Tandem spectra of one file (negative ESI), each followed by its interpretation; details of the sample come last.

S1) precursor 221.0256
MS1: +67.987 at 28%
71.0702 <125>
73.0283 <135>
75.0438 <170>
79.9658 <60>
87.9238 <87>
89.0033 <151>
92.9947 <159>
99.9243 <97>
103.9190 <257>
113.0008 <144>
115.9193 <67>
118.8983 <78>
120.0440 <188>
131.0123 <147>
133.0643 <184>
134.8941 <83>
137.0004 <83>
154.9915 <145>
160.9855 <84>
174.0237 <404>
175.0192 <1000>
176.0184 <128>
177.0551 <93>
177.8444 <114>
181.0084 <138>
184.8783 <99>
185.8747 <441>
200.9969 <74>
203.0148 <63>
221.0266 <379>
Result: Neutral losses: CH2O2 to 175.0192. No formula scored well. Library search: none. RT = 9.0 min Collision energy 30.

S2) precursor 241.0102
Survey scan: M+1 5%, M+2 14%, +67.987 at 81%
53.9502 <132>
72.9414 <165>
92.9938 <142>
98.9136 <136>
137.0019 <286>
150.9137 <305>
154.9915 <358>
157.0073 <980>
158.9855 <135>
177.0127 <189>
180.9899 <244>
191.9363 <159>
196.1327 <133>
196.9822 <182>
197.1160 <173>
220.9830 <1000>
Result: Ion formula probably C6H4F7O2-. RT = 9.0 min Collision energy 30.

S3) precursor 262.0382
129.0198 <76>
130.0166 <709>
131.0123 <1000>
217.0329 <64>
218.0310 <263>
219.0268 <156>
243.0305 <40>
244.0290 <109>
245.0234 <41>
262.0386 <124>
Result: Reads as metal adduct ion. (p = 0.60). RT = 9.0 min Collision energy 30.

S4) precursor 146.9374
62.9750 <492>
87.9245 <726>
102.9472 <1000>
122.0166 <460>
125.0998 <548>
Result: Reads as inorganic or metal-containing ion. (p = 0.65). RT = 9.0 min Collision energy 30.

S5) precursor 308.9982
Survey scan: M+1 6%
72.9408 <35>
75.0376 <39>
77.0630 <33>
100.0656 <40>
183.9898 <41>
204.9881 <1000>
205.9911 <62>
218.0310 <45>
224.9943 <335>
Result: C7H5F7NaO4-; most likely C6H5F7O2 as [M-H+HCOONa]-. No structure assigned. Another ion of the same compound would help confirm this. (p = 0.82). RT = 9.1 min Collision energy 30.
Fragment ions: 224.9943: C6H3F5NaO2-

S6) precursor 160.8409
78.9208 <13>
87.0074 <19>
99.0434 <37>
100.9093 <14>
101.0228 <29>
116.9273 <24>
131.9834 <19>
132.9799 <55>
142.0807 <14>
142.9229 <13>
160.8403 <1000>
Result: Reads as inorganic or metal-containing ion. A better scan would help confirm this. (p = 0.78). RT = 9.1 min Collision energy 30.

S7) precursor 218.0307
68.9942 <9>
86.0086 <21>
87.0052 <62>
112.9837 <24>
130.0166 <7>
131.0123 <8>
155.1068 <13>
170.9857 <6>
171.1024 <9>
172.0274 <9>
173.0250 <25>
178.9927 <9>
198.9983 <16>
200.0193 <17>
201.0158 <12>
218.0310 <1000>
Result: Neutral losses: H2O to 200.0193. No formula scored well. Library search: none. RT = 9.1 min Collision energy 30.

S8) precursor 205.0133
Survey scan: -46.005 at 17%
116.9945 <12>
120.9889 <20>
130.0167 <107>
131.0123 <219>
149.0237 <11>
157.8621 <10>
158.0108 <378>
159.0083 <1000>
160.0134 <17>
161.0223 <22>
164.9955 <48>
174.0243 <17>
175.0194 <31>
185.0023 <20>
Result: Ion formula probably C10H5O5-. Another ion of the same compound would help confirm this. (p = 0.66). RT = 9.1 min Collision energy 30.

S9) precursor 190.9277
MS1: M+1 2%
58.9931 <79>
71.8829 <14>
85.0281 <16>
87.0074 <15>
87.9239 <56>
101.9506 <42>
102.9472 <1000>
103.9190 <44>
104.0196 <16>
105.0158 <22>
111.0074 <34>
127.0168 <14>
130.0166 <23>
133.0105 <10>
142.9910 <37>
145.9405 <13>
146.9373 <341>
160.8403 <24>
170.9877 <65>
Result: Reads as inorganic or metal-containing ion. (p = 0.80). RT = 9.1 min Collision energy 30.

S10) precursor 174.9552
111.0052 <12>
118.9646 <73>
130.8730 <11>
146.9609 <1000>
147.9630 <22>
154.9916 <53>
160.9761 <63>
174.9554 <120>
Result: Probably not a sample metabolite as such: calcium adduct ion, CaC3H3O6-. A better scan would help confirm this. (p = 0.84). RT = 9.1 min Collision energy 30.

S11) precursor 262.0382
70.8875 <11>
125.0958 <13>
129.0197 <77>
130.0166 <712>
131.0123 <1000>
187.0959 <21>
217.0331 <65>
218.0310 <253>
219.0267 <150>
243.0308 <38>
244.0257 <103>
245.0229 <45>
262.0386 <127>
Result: Reads as metal adduct ion. (p = 0.60). RT = 9.2 min Collision energy 30.

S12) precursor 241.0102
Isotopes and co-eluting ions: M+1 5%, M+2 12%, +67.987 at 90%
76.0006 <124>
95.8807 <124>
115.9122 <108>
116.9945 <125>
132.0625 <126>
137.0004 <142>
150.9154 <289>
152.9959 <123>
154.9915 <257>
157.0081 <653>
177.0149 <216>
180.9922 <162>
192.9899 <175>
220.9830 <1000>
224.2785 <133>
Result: Ion formula probably C6H4F7O2-. RT = 9.2 min Collision energy 30.

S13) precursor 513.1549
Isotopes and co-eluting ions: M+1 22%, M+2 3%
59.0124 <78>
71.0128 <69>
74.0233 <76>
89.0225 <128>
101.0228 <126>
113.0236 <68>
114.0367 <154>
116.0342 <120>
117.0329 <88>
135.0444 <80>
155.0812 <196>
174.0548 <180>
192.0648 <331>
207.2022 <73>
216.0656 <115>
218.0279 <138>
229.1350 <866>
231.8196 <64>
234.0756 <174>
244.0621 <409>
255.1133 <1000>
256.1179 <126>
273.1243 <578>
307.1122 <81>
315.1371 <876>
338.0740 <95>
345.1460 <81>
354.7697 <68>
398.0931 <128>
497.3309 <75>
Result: C22H29N2O10S-; most likely C22H30N2O10S as [M-H]-. No structure assigned. (p = 0.85). RT = 9.2 min Collision energy 30.
Candidates for C22H30N2O10S [M-H]-, with the chance of each: CC1(C)SC(C(NC(=O)Cc2ccccc2)C(=O)OC2OC(CO)C(O)C(O)C2O)NC1C(=O)O (in silico) (0.15) | something else (0.85)
Fragment ions: 59.0124: C2H3O2- | 71.0128: C3H3O2- | 74.0233: C2H4NO2- | 101.0228: C4H5O3- | 113.0236: C5H5O3- | 114.0367: C5H8NS- | 116.0342: C4H6NO3- | 117.0329: C8H5O- | 135.0444: C8H7O2- | 155.0812: C7H11N2O2- | 174.0548: C10H8NO2- | 192.0648: C10H10NO3- | 216.0656: C12H10NO3- | 218.0279: C7H8NO7- | 234.0756: C12H12NO4- | 345.1460: C15H25N2O5S- | 398.0931: C16H18N2O10-•

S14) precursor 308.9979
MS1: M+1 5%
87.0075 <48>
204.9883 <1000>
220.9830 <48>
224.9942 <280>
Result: C7H5F7NaO4-; most likely C6H5F7O2 as [M-H+HCOONa]-. No structure assigned. Another ion of the same compound would help confirm this. (p = 0.87). RT = 9.2 min Collision energy 30.
Fragment ions: 87.0075: C3H3O3- | 224.9942: C6H3F5NaO2-

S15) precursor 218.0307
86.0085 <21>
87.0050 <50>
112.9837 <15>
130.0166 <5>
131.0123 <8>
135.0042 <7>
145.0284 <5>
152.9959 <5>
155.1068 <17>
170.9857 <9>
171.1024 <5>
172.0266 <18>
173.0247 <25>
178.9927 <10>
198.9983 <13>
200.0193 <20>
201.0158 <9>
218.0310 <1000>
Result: Neutral losses: H2O to 200.0193. No formula scored well. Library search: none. RT = 9.2 min Collision energy 30.

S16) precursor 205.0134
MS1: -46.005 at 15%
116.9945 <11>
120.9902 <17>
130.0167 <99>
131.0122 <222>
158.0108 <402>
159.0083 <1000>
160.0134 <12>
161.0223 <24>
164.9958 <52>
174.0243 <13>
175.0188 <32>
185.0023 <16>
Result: Ion formula probably C10H5O5-. Another ion of the same compound would help confirm this. (p = 0.59). RT = 9.2 min Collision energy 30.

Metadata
Organism or sample type: Homo sapiens
Acquired on: Agilent 6545 QTOF
Sample: extract: 80% methanol; strain: MDA-MB-231; genotype: KDM2B knockdown (shKDM2B); material: breast cancer cells; chromatography: Reversed phase; Agilent InfityLab Poroshell 120 SB-C18 (100 x 2.1mm, 2.7um)
Title: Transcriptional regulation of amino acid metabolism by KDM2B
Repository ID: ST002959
